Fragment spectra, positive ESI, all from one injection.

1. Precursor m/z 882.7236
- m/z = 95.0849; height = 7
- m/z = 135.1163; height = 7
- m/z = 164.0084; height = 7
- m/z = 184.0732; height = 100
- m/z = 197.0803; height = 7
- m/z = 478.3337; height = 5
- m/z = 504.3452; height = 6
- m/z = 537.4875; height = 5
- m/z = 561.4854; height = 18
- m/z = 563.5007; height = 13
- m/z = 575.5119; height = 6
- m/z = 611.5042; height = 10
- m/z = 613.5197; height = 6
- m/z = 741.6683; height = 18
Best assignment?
Fragments with one fitting formula: 135.1163 C10H15+, 95.0849 C7H11+. Retention time: 4171 s.

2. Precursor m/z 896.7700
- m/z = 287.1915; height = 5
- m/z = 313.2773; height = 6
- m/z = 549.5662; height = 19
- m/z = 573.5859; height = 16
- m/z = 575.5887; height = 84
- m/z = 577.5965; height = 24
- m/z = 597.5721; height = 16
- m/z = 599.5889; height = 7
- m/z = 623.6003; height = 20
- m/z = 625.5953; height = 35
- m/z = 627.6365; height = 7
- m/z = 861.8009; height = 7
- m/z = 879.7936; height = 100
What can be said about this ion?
Best ion formula, uncertain: C57H102NO6+. Retention time: 4193 s.

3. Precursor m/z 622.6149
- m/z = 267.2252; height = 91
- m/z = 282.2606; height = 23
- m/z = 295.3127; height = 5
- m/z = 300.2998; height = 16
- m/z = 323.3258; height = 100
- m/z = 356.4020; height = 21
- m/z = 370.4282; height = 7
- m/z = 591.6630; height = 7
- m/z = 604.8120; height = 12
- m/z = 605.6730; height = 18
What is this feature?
Best ion formula, uncertain: C40H80NO3+. A better scan would help confirm this. Much of the strong signal is not assigned to this ion. Retention time: 4149 s.

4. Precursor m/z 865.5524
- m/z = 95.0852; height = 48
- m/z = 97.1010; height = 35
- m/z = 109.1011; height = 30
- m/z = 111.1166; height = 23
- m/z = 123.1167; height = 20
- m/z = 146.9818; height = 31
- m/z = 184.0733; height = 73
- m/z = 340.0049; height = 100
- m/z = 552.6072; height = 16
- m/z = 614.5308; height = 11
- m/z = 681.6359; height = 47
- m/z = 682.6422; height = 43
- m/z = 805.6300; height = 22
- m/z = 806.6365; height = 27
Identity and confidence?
Fragments with one fitting formula: 123.1167 C9H15+, 111.1166 C8H15+, 109.1011 C8H13+, 97.1010 C7H13+, 95.0852 C7H11+. Retention time: 4182 s.

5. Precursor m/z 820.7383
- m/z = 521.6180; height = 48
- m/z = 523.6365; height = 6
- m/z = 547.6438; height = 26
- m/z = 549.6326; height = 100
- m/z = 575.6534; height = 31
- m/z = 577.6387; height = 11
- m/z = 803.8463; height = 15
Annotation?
Best ion formula, uncertain: C51H98NO6+. A better scan would help confirm this. Retention time: 4187 s.

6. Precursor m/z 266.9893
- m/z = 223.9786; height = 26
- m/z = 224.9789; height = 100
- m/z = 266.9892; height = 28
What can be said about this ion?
Reads as inorganic or metal-containing ion. Retention time: 4196 s.

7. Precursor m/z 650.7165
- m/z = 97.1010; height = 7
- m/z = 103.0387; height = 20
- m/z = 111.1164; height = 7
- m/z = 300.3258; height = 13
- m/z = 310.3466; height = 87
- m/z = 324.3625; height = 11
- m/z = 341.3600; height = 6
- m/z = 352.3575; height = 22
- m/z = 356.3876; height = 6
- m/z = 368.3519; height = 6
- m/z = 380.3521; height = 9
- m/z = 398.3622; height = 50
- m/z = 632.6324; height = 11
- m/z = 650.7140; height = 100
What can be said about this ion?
Reads as inorganic or metal-containing ion. A better scan would help confirm this. Retention time: 4210 s.

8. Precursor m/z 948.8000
- m/z = 311.2578; height = 5; id = C19H35O3+
- m/z = 601.6153; height = 8
- m/z = 603.6304; height = 100
- m/z = 625.5829; height = 11
- m/z = 627.6634; height = 8
- m/z = 649.6133; height = 22; id = C42H81O4+
- m/z = 931.8448; height = 36
Which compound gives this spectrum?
Best ion formula, uncertain: C61H106NO6+. A better scan would help confirm this. Retention time: 4224 s.

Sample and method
Organism: Homo sapiens
Mass spectrometer: LTQ Orbitrap Velos
Preparation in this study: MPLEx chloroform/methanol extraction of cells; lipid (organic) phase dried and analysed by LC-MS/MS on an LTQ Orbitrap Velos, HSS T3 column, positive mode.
Material: primary lung fibroblasts
Time: 48 h
Treatment: mock infection (no virus)
Method: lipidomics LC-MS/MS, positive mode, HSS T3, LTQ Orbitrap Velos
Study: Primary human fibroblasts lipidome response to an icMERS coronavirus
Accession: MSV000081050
